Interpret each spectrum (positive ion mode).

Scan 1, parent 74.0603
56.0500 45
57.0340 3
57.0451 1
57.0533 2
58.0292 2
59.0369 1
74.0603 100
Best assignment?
Precursor loses H2O to 56.0500. Likely formula C3H7NO ([M+H]+, ion C3H8NO+). Retention time: 6.9 min.
Candidates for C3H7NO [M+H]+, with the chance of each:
Aminoacetone, CC(=O)CN (0.42)
Acetone oxime, CC(C)=NO (0.06)
N-Methylacetamide, CNC(C)=O (0.03)
3-Aminopropanal, NCCC=O (0.03)
none of these (0.46)

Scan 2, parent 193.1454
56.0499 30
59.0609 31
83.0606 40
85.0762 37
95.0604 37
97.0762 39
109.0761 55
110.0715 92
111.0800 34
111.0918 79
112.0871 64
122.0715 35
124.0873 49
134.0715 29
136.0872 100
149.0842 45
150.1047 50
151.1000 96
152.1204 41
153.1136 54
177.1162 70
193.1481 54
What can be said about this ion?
Precursor loses C3H9N to 134.0715. Low-mass fragments fit 111.0918 C6H11N2+, 109.0761 C6H9N2+, 97.0762 C5H9N2+, 95.0604 C5H7N2+, 83.0606 C4H7N2+. Retention time: 7.0 min.

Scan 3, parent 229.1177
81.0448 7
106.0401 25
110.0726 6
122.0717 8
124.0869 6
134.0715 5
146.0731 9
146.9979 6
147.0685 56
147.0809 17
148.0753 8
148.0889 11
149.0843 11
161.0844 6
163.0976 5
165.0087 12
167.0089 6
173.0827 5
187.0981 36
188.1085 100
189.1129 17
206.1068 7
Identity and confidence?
Low-mass fragments fit 81.0448 C4H5N2+. Retention time: 7.0 min.

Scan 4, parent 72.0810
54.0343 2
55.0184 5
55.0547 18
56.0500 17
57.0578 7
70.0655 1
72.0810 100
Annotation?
Precursor loses NH3 to 55.0547. Likely formula C4H9N ([M+H]+, ion C4H10N+). Retention time: 7.0 min.
Candidates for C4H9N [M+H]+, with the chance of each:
Pyrrolidine, C1CCNC1 (0.26)
3-Buten-1-amine, C=CCCN (0.08)
cyclopropyl(methanidyl)azanium, [CH2-][NH2+]C1CC1 (0.03)
none of these (0.63)

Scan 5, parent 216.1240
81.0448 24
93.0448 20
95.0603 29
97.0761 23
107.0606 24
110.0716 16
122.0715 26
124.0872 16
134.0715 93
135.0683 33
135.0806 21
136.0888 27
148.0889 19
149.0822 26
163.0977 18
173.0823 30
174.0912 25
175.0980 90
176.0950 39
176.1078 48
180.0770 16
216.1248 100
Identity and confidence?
Tentative composition C11H14N5+. The call may need more than this one scan. Retention time: 7.0 min.

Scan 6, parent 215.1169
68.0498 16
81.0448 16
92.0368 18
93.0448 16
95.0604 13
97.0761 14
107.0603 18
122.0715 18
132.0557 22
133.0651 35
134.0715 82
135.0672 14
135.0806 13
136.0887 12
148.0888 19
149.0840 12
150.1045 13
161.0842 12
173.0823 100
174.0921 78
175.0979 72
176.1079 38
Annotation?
Precursor loses 3 H2O to 161.0842. Low-mass fragments fit 107.0603 C6H7N2+, 97.0761 C5H9N2+, 93.0448 C5H5N2+, 81.0448 C4H5N2+, 68.0498 C4H6N+. Retention time: 7.1 min.

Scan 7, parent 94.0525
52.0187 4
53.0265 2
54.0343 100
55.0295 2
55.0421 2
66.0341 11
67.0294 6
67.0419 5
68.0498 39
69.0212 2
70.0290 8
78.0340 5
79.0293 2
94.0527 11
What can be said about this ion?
Low-mass fragments fit 78.0340 C5H4N+, 67.0294 C3H3N2+, 66.0341 C4H4N+, 54.0343 C3H4N+. Retention time: 7.1 min.

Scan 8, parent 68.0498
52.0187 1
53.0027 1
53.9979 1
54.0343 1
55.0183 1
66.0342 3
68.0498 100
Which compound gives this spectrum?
Likely formula C4H5N ([M+H]+, ion C4H6N+). Retention time: 7.1 min.

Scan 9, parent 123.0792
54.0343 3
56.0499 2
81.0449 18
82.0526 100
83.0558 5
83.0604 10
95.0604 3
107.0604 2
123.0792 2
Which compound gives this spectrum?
Low-mass fragments fit 83.0604 C4H7N2+, 81.0449 C4H5N2+. Retention time: 7.1 min.

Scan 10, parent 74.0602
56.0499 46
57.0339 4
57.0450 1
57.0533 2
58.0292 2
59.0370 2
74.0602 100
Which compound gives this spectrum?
Precursor loses H2O to 56.0499. Likely formula C3H7NO ([M+H]+, ion C3H8NO+). Retention time: 7.2 min.
Candidates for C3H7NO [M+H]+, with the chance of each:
Aminoacetone, CC(=O)CN (0.42)
Acetone oxime, CC(C)=NO (0.06)
N-Methylacetamide, CNC(C)=O (0.03)
3-Aminopropanal, NCCC=O (0.03)
none of these (0.46)

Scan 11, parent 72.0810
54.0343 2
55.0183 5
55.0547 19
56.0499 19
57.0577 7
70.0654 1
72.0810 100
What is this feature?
Precursor loses NH3 to 55.0547. Likely formula C4H9N ([M+H]+, ion C4H10N+). Retention time: 7.2 min.
Candidates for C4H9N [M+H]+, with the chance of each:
Pyrrolidine, C1CCNC1 (0.43)
3-Buten-1-amine, C=CCCN (0.08)
cyclopropyl(methanidyl)azanium, [CH2-][NH2+]C1CC1 (0.03)
none of these (0.46)

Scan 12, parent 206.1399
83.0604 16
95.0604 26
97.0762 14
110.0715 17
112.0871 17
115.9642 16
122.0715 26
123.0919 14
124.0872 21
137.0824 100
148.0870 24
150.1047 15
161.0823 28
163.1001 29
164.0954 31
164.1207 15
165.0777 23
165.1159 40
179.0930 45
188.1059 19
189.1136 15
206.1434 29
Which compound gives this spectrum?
Precursor loses NH3 to 189.1136, C2H7N to 161.0823. Tentative composition C10H16N5+. Retention time: 7.2 min.

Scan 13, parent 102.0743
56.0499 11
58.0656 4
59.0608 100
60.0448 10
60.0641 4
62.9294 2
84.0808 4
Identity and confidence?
Tentative composition C4H9N2O+. What was isolated is the M+1 isotope of that ion. Retention time: 7.2 min.

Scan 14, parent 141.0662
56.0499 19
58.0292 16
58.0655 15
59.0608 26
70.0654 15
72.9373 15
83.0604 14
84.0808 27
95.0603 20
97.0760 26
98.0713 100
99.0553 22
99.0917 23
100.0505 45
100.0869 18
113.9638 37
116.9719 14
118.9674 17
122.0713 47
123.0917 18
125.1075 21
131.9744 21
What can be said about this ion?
Precursor loses C2H2O to 99.0553, CO2 to 97.0760, CH2O2 to 95.0603. Likely formula C6H8N2O2 ([M+H]+, ion C6H9N2O2+). Some main peaks are unassigned, so the spectrum may be mixed. Retention time: 7.2 min.

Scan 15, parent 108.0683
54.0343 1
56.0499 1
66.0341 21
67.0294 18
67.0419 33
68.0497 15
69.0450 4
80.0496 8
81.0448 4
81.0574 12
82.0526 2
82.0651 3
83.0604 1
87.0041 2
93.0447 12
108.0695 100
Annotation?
Precursor loses HCN to 81.0574. Low-mass fragments fit 93.0447 C5H5N2+, 80.0496 C5H6N+, 68.0497 C4H6N+, 67.0294 C3H3N2+, 66.0341 C4H4N+. Retention time: 7.2 min.

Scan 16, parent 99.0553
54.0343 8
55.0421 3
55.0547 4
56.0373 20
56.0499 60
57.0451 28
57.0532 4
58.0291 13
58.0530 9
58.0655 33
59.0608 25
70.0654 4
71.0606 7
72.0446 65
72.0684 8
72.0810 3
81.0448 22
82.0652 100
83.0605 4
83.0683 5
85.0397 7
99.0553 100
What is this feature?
Precursor loses H2O to 81.0448, HCN to 72.0446, C2H2O to 57.0451, HNCO to 56.0499. Likely formula C4H6N2O ([M+H]+, ion C4H7N2O+). Retention time: 7.2 min.

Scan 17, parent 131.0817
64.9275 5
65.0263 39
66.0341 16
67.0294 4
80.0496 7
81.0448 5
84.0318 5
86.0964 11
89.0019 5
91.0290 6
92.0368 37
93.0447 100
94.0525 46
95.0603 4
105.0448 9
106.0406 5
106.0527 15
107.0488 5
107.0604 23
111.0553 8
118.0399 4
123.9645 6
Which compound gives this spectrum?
Tentative composition C5H11N2O2+. Retention time: 7.3 min.

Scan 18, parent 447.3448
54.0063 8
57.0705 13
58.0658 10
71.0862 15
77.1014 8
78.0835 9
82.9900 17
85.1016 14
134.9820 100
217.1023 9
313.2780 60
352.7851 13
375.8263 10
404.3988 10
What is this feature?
Tentative composition C26H48NaO4+. The call may need more than this one scan. Retention time: 7.3 min.

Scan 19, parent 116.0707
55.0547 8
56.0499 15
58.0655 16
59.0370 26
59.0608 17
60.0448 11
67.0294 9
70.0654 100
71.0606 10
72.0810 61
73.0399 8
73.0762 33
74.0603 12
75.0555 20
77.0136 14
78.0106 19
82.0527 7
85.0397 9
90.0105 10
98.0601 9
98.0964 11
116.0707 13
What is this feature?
Precursor loses C2H2O to 74.0603, CO2 to 72.0810, CH2O2 to 70.0654, C2H4O2 to 56.0499. [M+H]+ of C5H9NO2, probably Proline, O=C(O)C1CCCN1. Likely class: Carboxylic acids and derivatives. Retention time: 7.3 min.
Candidates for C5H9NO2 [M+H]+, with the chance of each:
Proline, O=C(O)C1CCCN1 (0.71)
2-(prop-1-enylamino)acetic acid, CC=CNCC(=O)O (0.05)
none of these (0.24)

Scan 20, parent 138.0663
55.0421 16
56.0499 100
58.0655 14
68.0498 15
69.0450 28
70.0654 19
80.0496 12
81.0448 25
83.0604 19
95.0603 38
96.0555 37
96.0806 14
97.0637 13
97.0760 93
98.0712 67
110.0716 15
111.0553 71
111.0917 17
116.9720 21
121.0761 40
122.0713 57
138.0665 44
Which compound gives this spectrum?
Precursor loses HCN to 111.0553, CO to 110.0716, C2H2O to 96.0555, HNCO to 95.0603. Tentative composition C6H8N3O+. Retention time: 7.3 min.

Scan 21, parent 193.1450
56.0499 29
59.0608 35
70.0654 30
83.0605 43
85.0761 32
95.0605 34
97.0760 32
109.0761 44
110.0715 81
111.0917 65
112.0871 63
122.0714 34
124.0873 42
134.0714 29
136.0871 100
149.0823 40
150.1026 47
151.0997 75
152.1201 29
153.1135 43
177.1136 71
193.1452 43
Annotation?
Precursor loses C3H9N to 134.0714. Tentative composition C10H17N4+. The call may need more than this one scan. Retention time: 7.3 min.

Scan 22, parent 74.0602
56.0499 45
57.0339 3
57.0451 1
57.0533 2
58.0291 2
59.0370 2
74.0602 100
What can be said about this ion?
Precursor loses H2O to 56.0499. Likely formula C3H7NO ([M+H]+, ion C3H8NO+). Retention time: 7.4 min.
Candidates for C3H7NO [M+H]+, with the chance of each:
Aminoacetone, CC(=O)CN (0.42)
Acetone oxime, CC(C)=NO (0.06)
N-Methylacetamide, CNC(C)=O (0.03)
3-Aminopropanal, NCCC=O (0.03)
none of these (0.46)

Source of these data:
Source: Mus musculus
Mass spectrometer: Q-Exactive
Study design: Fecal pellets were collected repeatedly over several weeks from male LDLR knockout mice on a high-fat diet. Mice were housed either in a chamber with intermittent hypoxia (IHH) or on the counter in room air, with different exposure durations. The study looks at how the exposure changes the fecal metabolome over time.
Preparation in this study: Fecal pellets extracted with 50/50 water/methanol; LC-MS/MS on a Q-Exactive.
This injection: cage: 8; setting: On counter; genotype: LDLR knockout; dose: 6 weeks; material: feces; extract: 50/50 water/methanol; treatment: room air control; latitude and longitude as deposited: 32.84 N, 117.26 W; time: collection 12; medium: high-fat diet
Project: Mouse Fecal Metabolites
